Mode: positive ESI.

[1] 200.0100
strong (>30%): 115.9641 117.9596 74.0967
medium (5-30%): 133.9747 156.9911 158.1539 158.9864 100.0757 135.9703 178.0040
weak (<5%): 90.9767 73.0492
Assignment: Reads as inorganic or metal-containing ion. Observed at 699 s.

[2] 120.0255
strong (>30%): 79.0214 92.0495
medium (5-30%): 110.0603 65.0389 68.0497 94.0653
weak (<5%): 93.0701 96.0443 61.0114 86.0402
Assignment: Unknown. Observed at 701 s.

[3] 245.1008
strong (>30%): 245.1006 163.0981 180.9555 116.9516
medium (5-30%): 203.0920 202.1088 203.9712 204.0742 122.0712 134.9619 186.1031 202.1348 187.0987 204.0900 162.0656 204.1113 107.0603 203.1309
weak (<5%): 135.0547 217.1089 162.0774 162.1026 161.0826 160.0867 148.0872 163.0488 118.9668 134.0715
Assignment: Best ion formula, uncertain: C10H14N4NaO2+. This ion alone may not settle the call. Observed at 702 s.

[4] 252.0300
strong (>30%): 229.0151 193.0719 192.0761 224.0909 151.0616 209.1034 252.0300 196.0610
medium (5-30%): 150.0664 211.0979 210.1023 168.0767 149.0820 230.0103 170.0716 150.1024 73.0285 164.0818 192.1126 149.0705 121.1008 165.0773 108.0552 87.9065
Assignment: By mass alone: 151.0616 C6H7N4O+, 108.0552 C5H6N3+, 73.0285 C3H5O2+. Observed at 702 s.

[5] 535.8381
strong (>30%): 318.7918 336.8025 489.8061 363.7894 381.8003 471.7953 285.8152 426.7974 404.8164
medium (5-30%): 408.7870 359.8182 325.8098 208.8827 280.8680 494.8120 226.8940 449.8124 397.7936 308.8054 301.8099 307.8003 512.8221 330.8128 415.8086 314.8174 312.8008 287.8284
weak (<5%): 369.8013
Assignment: Reads as inorganic or metal-containing ion. Observed at 701 s.

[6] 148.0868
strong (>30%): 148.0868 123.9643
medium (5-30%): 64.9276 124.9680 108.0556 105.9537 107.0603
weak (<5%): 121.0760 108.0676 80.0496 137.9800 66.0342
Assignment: Ion C8H10N3+, likely [M+H]+ of C8H9N3; structure open. Observed at 702 s.

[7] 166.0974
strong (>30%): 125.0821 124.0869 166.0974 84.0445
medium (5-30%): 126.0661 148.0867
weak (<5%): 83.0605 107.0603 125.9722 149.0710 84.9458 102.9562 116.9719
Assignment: The ion is C8H12N3O+. Observed at 701 s.
Peak assignments: m/z 83.0605 C4H7N2+ | m/z 84.0445 C4H6NO+ | m/z 107.0603 C6H7N2+ | m/z 124.0869 C6H10N3+ | m/z 126.0661 C5H8N3O+ | m/z 148.0867 C8H10N3+ | m/z 166.0974 C8H12N3O+ precursor

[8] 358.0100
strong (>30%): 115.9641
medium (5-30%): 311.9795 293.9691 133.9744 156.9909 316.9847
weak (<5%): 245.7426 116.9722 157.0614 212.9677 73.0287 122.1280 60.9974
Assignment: Reads as inorganic or metal-containing ion. Observed at 698 s.

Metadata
Organism or sample type: Mus musculus
Acquired on: Q Exactive
Study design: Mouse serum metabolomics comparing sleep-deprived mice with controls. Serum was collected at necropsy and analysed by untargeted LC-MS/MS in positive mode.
Sample: treatment: sleep deprivation; method: C18 reverse phase, positive mode, Q Exactive; strain: C57BL/6N; material: serum; extract: methanol-water (4:1)
Data set: ONR Primary - plasma
Keywords: sleep, GNPS, plasma, metabolomics
Repository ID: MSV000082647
